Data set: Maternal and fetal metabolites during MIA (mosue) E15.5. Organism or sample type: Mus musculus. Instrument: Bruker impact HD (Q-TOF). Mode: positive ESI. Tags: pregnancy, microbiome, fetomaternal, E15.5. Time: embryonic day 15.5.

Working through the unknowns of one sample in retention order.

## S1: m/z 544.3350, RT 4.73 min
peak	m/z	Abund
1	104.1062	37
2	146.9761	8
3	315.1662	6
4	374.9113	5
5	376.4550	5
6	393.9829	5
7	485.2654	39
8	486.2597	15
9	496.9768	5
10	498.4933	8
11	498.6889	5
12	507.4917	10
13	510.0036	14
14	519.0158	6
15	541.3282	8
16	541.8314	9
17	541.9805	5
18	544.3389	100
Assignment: The ion is C26H52NNaO7P+.

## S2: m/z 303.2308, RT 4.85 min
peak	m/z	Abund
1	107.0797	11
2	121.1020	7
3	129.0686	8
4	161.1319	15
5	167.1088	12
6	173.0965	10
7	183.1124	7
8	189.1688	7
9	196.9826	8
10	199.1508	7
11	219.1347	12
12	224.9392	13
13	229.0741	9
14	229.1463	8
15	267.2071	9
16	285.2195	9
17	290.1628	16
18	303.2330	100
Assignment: Tentative composition C20H31O2+.

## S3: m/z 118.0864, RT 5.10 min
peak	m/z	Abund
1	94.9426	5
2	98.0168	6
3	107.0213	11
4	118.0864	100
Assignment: The ion is C5H12NO2+. A better scan would help confirm this.

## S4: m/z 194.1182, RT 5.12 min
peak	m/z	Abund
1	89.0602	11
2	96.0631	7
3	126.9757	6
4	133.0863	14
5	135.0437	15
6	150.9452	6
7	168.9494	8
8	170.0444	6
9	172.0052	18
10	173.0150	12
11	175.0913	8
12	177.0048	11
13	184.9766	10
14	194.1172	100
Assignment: Tentative composition C11H16NO2+. A better scan would help confirm this.

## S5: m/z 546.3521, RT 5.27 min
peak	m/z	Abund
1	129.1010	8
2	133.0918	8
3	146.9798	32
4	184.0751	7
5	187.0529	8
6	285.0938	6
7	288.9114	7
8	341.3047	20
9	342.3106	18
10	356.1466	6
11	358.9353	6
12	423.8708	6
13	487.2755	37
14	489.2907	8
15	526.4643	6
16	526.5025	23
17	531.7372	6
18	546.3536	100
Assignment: Probably LPC 18:0 or its isomer PC O-18:0, C26H54NO7P, as [M+Na]+.

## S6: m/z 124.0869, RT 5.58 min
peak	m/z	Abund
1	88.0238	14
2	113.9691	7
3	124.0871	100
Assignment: Tentative composition C6H10N3+. A better scan would help confirm this.

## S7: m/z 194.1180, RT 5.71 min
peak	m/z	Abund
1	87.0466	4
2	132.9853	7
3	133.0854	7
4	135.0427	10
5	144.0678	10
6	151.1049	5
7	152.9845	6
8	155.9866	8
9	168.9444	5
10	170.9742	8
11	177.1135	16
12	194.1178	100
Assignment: Tentative composition C11H16NO2+. A better scan would help confirm this.

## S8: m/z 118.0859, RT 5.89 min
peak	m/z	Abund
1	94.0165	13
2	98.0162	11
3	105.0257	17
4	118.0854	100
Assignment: The ion is C5H12NO2+.
